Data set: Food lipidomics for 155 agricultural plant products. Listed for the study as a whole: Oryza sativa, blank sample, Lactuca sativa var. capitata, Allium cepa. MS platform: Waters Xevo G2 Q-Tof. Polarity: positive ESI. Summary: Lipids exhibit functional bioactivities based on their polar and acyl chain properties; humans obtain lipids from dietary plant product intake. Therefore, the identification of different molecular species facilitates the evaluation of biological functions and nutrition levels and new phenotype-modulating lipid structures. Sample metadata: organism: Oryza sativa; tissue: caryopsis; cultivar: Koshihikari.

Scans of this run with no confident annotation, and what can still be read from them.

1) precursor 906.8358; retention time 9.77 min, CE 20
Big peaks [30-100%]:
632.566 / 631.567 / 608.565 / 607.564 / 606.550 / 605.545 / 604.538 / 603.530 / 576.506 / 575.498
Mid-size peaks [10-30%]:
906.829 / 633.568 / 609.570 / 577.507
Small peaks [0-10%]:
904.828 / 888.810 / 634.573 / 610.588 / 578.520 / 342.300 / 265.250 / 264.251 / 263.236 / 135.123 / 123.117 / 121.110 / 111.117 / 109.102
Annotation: Composition C57H110NO6+; not identified further. Likely class: Glycerolipids. The selected precursor is its M+2 isotope peak. (p = 0.91)

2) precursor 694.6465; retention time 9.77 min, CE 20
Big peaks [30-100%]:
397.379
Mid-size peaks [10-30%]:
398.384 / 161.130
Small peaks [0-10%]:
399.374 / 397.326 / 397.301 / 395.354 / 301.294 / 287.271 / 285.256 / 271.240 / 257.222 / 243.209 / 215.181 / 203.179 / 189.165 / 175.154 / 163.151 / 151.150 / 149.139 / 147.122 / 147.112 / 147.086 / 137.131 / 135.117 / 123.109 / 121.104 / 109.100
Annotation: Composition C47H84NO2+; not identified further.

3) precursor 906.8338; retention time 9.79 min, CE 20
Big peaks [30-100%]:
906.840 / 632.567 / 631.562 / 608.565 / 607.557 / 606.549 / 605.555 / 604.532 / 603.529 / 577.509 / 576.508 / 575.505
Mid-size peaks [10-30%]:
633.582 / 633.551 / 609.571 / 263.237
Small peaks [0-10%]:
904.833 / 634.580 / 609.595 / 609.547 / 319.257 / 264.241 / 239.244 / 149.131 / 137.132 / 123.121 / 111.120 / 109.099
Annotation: Composition C57H110NO6+; not identified further. Likely class: Glycerolipids. The selected precursor is its M+2 isotope peak. (p = 0.95)

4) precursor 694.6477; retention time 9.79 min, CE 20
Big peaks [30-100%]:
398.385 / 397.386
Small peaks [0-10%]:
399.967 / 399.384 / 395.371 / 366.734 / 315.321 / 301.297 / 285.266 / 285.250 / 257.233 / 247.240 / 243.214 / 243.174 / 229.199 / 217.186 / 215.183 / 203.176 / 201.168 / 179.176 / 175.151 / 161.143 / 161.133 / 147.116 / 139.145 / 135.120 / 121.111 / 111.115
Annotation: Likely SE 29:1/18:2, CCCCCC=CCC=CCCCCCCCC(=O)OC1CCC2(C)C(=CCC3C2CCC2(C)C(C(C)CCC(CC)C(C)C)CCC32)C1 or a close isomer (C47H80O2, [M+NH4]+). Likely class: Steroids and steroid derivatives. This scan alone may not settle the call. (p = 0.71).
Peak assignments: m/z 147.116 C11H15+ | m/z 161.133 C12H17+ | m/z 247.240 C18H31+ | m/z 395.371 C29H47+ | m/z 397.386 C29H49+
Structure candidates for C47H80O2 [M+NH4]+, most likely first: 0.20 SE 29:1/18:2, CCCCCC=CCC=CCCCCCCCC(=O)OC1CCC2(C)C(=CCC3C2CCC2(C)C(C(C)CCC(CC)C(C)C)CCC32)C1 | 0.12 CCCCCCC=CC=CCCCCCCCC(=O)OC1CCC2(C)C(=CCC3C2CCC2(C)C(C(C)CCC(CC)C(C)C)CCC32)C1 | 0.08 CC=C(CCC(C)C1CCC2C3CC=C4CC(OC(=O)CCCCCCCC=CCCCCCCCC)CCC4(C)C3CCC12C)C(C)C | 0.07 CCC=CCC=CCC=CCCCCCCCC(=O)OC1CCC2(C)C(CCC3C2CCC2(C)C(C(C)CCC(CC)C(C)C)CCC32)C1 | 0.05 CCCCCCCCCC=CCCCCCCCC(=O)OC1CCC2(C)C(=CCC3C2CCC2(C)C(C(C)C=CC(C)C(C)C)CCC32)C1 | 0.48 not listed

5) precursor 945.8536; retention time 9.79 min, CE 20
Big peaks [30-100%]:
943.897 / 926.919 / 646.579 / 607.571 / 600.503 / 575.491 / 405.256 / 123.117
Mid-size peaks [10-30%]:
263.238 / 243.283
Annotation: Composition C59H113N2O6+; not identified further. This ion alone may not settle the call. (p = 0.95).
Peak assignments: m/z 123.117 C9H15+ | m/z 263.238 C18H31O+ | m/z 607.571 C39H75O4+ | m/z 646.579 C41H76NO4+

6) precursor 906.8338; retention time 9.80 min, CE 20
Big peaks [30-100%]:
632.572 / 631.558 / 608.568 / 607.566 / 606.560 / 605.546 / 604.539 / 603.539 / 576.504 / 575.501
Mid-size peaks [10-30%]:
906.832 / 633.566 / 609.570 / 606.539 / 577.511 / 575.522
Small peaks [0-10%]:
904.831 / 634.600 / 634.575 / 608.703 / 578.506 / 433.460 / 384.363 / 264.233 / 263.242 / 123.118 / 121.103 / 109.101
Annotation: Composition C57H110NO6+; not identified further. Likely class: Glycerolipids. The selected precursor is its M+2 isotope peak. (p = 0.91)

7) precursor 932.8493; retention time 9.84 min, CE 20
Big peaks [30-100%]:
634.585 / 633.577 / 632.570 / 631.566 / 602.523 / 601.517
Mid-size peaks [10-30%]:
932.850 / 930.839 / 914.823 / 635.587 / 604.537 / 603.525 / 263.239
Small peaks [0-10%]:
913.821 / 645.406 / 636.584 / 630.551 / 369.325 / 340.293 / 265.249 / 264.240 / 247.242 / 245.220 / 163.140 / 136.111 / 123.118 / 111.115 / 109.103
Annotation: Best ion formula, uncertain: C59H112NO6+.

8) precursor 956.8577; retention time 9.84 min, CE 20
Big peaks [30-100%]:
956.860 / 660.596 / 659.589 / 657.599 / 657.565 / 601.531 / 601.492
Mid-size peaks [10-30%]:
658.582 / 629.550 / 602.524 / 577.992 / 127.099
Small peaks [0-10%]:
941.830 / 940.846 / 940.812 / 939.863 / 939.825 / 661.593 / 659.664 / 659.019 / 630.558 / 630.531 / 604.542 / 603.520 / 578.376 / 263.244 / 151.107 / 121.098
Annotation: Best ion formula, uncertain: C61H114NO6+. Likely class: Glycerolipids. (p = 0.88).
Peak assignments: m/z 629.550 C41H73O4+ | m/z 657.599 C40H81O6+ | m/z 658.582 C42H76NO4+ | m/z 660.596 C42H78NO4+ | m/z 956.860 precursor

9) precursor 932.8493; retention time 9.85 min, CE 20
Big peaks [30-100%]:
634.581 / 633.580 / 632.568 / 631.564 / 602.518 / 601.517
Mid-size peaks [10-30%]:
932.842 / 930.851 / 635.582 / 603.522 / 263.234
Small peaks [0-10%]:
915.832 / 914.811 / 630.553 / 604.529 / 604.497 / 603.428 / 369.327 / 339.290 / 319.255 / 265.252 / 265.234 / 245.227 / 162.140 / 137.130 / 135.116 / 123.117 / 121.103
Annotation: Composition C59H112NO6+; not identified further. Likely class: Glycerolipids. The selected precursor is its M+2 isotope peak. (p = 0.95)

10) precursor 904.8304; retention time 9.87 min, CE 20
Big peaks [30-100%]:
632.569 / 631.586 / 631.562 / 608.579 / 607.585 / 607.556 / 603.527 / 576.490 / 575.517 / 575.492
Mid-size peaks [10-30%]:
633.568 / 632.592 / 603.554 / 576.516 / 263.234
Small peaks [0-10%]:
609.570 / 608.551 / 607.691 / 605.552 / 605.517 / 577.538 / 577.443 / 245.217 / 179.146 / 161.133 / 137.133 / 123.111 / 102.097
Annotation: Composition C57H110NO6+; not identified further. Likely class: Glycerolipids. This scan alone may not settle the call. (p = 0.94).
Peak assignments: m/z 137.133 C10H17+ | m/z 161.133 C12H17+ | m/z 576.516 C33H70NO6+ | m/z 603.554 C36H75O6+ | m/z 605.517 C38H69O5+ | m/z 605.552 C39H73O4+ | m/z 631.562 C41H75O4+ | m/z 631.586 C38H79O6+ | m/z 632.592 C41H78NO3+

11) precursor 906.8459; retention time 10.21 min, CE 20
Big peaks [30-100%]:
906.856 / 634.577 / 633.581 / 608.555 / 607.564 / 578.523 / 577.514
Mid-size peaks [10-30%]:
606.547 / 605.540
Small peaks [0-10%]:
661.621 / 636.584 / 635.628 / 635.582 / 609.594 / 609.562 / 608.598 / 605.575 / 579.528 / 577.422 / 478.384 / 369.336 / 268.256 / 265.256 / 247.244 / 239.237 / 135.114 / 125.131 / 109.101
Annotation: Composition C57H112NO6+; not identified further. Likely class: Glycerolipids. (p = 1.00).
Peak assignments: m/z 239.237 C16H31O+ | m/z 606.547 C38H72NO4+ | m/z 607.564 C39H75O4+ | m/z 608.598 C39H78NO3+ | m/z 633.581 C41H77O4+ | m/z 634.577 C40H76NO4+ | m/z 906.856 precursor

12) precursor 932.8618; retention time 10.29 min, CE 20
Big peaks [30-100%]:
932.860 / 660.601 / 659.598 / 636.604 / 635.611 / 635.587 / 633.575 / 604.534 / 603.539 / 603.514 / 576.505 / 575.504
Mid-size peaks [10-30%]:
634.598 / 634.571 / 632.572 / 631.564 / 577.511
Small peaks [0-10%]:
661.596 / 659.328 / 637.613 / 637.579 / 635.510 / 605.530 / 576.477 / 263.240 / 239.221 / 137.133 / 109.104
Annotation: Composition C59H114NO6+; not identified further. Likely class: Glycerolipids. (p = 0.99).
Peak assignments: m/z 137.133 C10H17+ | m/z 575.504 C37H67O4+ | m/z 603.539 C39H71O4+ | m/z 604.534 C38H70NO4+ | m/z 631.564 C41H75O4+ | m/z 659.598 C43H79O4+ | m/z 932.860 precursor

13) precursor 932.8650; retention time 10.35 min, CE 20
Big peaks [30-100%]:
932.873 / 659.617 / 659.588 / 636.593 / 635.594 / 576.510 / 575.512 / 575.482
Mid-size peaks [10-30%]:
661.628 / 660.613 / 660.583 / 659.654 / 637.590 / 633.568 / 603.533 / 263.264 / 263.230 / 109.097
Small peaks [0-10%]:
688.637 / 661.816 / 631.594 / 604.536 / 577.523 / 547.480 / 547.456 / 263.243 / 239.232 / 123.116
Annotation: Composition C59H114NO6+; not identified further. Likely class: Glycerolipids. This scan alone may not settle the call. (p = 0.95).
Peak assignments: m/z 123.116 C9H15+ | m/z 577.523 C37H69O4+ | m/z 603.533 C39H71O4+ | m/z 635.594 C41H79O4+ | m/z 636.593 C40H78NO4+ | m/z 659.617 C40H83O6+ | m/z 660.613 C39H82NO6+ | m/z 932.873 precursor

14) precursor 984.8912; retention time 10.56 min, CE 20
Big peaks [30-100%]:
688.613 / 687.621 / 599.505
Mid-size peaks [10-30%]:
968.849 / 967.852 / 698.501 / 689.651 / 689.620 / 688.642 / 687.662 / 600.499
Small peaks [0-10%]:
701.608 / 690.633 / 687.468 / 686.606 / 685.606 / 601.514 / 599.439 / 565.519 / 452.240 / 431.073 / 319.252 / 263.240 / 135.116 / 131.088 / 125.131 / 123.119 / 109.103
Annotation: Composition C63H118NO6+; not identified further. Likely class: Glycerolipids. This scan alone may not settle the call. (p = 0.96).
Peak assignments: m/z 565.519 C36H69O4+ | m/z 599.505 C39H67O4+ | m/z 600.499 C38H66NO4+ | m/z 686.606 C44H80NO4+ | m/z 687.662 C46H87O3+ | m/z 688.642 C41H86NO6+ | m/z 701.608 C45H81O5+

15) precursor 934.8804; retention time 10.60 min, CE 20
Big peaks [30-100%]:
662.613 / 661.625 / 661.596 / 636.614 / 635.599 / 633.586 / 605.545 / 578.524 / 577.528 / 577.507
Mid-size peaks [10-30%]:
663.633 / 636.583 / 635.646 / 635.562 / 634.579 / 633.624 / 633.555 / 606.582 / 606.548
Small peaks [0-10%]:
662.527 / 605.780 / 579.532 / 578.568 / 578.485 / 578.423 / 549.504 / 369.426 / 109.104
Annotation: Composition C59H116NO6+; not identified further. Likely class: Glycerolipids. (p = 0.94).
Peak assignments: m/z 579.532 C37H71O4+ | m/z 605.545 C39H73O4+ | m/z 606.582 C39H76NO3+ | m/z 633.586 C41H77O4+ | m/z 634.579 C40H76NO4+ | m/z 635.562 C40H75O5+ | m/z 635.599 C41H79O4+ | m/z 662.613 C42H80NO4+ | m/z 663.633 C43H83O4+

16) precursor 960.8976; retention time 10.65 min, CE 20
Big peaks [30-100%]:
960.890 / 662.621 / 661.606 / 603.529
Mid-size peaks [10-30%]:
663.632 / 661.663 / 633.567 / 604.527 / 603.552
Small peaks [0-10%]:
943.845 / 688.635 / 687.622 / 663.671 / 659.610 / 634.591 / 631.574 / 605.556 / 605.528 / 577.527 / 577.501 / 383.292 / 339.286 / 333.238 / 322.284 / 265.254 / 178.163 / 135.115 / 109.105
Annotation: Composition C61H118NO6+; not identified further. This scan alone may not settle the call.

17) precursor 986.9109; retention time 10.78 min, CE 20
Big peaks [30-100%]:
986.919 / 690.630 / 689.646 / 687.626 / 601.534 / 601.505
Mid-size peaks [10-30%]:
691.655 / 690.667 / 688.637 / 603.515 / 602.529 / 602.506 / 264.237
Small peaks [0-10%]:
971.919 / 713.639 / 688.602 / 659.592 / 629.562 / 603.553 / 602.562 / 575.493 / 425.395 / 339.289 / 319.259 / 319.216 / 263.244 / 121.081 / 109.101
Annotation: Composition C63H120NO6+; not identified further. Likely class: Glycerolipids. This scan alone may not settle the call. (p = 0.93).
Peak assignments: m/z 603.553 C36H75O6+ | m/z 659.592 C43H79O4+ | m/z 687.626 C45H83O4+ | m/z 689.646 C45H85O4+ | m/z 691.655 C45H87O4+ | m/z 986.919 precursor

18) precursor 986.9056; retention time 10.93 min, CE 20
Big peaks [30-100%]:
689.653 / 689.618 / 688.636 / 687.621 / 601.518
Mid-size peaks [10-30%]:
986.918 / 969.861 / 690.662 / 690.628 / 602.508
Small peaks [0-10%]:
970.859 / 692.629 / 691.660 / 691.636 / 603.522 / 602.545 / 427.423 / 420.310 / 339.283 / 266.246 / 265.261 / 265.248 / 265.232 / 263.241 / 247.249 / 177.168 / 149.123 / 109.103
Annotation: Composition C63H120NO6+; not identified further. Likely class: Glycerolipids. This scan alone may not settle the call. (p = 0.96).
Peak assignments: m/z 601.518 C39H69O4+ | m/z 986.918 precursor

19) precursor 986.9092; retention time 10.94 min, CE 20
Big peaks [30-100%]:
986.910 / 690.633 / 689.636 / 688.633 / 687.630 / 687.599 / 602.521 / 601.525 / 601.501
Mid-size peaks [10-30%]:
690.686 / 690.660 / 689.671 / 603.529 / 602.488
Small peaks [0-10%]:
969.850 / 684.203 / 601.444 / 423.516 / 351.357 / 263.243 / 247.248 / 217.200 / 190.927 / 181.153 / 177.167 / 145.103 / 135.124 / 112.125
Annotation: Composition C63H120NO6+; not identified further. Likely class: Glycerolipids. This scan alone may not settle the call. (p = 0.93).
Peak assignments: m/z 687.630 C45H83O4+ | m/z 986.910 precursor
